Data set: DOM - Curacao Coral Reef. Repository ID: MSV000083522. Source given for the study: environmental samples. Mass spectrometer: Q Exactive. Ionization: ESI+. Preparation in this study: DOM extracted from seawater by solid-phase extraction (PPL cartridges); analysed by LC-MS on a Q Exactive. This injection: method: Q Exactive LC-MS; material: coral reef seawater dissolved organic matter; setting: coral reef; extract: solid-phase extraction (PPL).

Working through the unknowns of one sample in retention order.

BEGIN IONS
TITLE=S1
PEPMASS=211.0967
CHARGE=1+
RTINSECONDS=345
151.1118 33
149.0598 999 C9H9O2+ loss of C2H6O2
133.1012 32
109.0649 39
107.0856 71 C8H11+ loss of C3H4O4
105.0699 36
105.0336 632 C7H5O+ loss of C4H10O3
99.0442 125 C5H7O2+ loss of C6H8O2
95.0492 139 C6H7O+ loss of C5H8O3
END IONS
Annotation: Tentatively 2-(2-Hydroxyethoxy)ethyl benzoate, O=C(OCCOCCO)c1ccccc1 (C11H14O4, [M+H]+). Class: Benzene and substituted derivatives. Confidence 0.56.
Chance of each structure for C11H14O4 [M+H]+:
  2-(2-Hydroxyethoxy)ethyl benzoate, O=C(OCCOCCO)c1ccccc1 56%
  not listed 44%

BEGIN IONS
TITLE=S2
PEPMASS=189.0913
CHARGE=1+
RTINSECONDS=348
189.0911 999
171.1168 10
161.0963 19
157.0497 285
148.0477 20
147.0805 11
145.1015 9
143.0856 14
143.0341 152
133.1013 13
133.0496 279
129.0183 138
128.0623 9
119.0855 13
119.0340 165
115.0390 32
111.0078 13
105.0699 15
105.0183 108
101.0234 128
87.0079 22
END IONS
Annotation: Best ion formula, uncertain: C12H13O2+. This spectrum alone may not be enough to confirm it. Much of the strong signal is not assigned to this ion.

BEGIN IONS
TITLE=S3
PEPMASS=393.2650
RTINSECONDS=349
375.1859 33
375.1409 48
347.1495 32
329.1387 32
327.2016 36
283.1736 49
241.1225 30
239.1483 37
195.1208 34
177.1125 135
143.1070 48 C8H15O2+
133.0860 593
131.0703 32
99.0806 162 C6H11O+
89.0599 999
87.0442 127 C4H7O2+
81.0701 68 C6H9+
END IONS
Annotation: Best ion formula, uncertain: C23H37O5+. Confidence 0.70.

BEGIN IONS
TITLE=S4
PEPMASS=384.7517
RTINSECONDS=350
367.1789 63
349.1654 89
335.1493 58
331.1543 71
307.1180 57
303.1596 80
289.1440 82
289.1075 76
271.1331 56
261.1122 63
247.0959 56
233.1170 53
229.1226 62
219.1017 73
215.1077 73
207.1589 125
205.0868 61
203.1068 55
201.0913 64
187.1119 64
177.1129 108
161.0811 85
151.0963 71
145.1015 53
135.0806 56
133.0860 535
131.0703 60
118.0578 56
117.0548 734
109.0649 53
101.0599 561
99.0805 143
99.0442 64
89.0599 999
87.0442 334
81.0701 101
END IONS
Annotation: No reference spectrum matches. No confident formula. Small ions: 161.0811 C7H13O4+, 151.0963 C6H15O4+, 145.1015 C11H13+, 135.0806 C9H11O+, 133.0860 C6H13O3+, 131.0703 C6H11O3+, 117.0548 C5H9O3+, 109.0649 C7H9O+, 101.0599 C5H9O2+, 99.0805 C6H11O+, 99.0442 C5H7O2+, 89.0599 C4H9O2+, 87.0442 C4H7O2+, 81.0701 C6H9+. Often a marker: 133.0860 (polyethylene glycol unit), 89.0599 (polyethylene glycol unit); isomers are possible.

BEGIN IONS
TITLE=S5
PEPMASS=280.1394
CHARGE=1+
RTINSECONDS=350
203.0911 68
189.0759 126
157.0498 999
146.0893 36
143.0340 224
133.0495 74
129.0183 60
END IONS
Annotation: Likely formula C11H18O7 ([M+NH4]+, ion C11H22NO7+). Much of the strong signal is not assigned to this ion.

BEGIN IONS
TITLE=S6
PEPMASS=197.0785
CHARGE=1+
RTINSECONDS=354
197.0788 999 C8H14NaO4+ (precursor)
179.1069 256
169.0498 41
165.0912 324
165.0550 76
161.0964 71
151.1120 173
151.0751 34
147.0805 189
141.0549 34 C7H9O3+ loss of CH5NaO
139.0753 47 C8H11O2+ loss of H3NaO2
137.0962 255
137.0599 319 C8H9O2+ loss of H5NaO2
135.1167 39
133.1013 121
127.0755 50 C7H11O2+ loss of CH3NaO2
123.1170 41
123.0806 478 C8H11O+ loss of H3NaO3
123.0442 65 C7H7O2+ loss of CH7NaO2
121.0649 76 C8H9O+ loss of H5NaO3
119.0857 152
113.0597 33 C6H9O2+ loss of C2H5NaO2
111.0804 45 C7H11O+ loss of CH3NaO3
109.1013 138
109.0650 141 C7H9O+ loss of CH5NaO3
107.0855 76
105.0701 131 C8H9+ loss of H5NaO4
99.0441 50 C5H7O2+ loss of C3H7NaO2
97.0650 33 C6H9O+ loss of C2H5NaO3
95.0857 158 C7H11+ loss of CH3NaO4
95.0492 81 C6H7O+ loss of C2H7NaO3
93.0701 108 C7H9+ loss of CH5NaO4
91.0544 68 C7H7+ loss of CH7NaO4
83.0493 37 C5H7O+ loss of C3H7NaO3
81.0702 121 C6H9+ loss of C2H5NaO4
79.0545 36 C6H7+ loss of C2H7NaO4
END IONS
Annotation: Best ion formula, uncertain: C8H14NaO4+. This scan alone may not settle the call. Confidence 0.86.

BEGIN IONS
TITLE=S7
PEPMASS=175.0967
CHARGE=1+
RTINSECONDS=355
161.0809 202 C7H13O4+ loss of CH2
143.0703 325 C7H11O3+ loss of CH4O
129.0546 400 C6H9O3+ loss of C2H6O
115.0753 976 C6H11O2+ from *CCCCC(=O)OC
111.0441 999 C6H7O2+ loss of C2H8O2
97.0648 139 C6H9O+ loss of C2H6O3
83.0493 211 C5H7O+ loss of C3H8O3
END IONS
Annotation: Likely Dimethyl adipate, COC(=O)CCCCC(=O)OC (C8H14O4, [M+H]+). Class: Fatty Acyls. Confidence 0.75.
Chance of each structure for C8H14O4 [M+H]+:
  Dimethyl adipate, COC(=O)CCCCC(=O)OC 75%
  not listed 25%

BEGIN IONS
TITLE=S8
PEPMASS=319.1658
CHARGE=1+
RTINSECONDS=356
301.1447 62
287.1391 112 C16H19N2O3+ loss of CH4O
273.1495 55
259.1345 39
255.1397 34
227.1072 32
213.1277 37
199.1122 40 C14H15O+ loss of C3H8N2O3
196.0969 189 C10H14NO3+ loss of C7H9NO
185.1324 31
184.0967 53 C9H14NO3+ loss of C8H9NO
171.1166 40 C13H15+ loss of C4H8N2O4
164.0707 999 C9H10NO2+ loss of C8H13NO2
157.1015 36
152.0708 280 C8H10NO2+ loss of C9H13NO2
150.0551 93 C8H8NO2+ loss of C9H15NO2
145.1013 32
143.0853 33
136.0758 534 C8H10NO+ loss of C9H13NO3
124.0756 48 C7H10NO+ loss of C10H13NO3
122.0602 61 C7H8NO+ loss of C10H15NO3
119.0857 31
105.0699 34
END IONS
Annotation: Likely formula C17H22N2O4 ([M+H]+, ion C17H23N2O4+). Confidence 0.90.
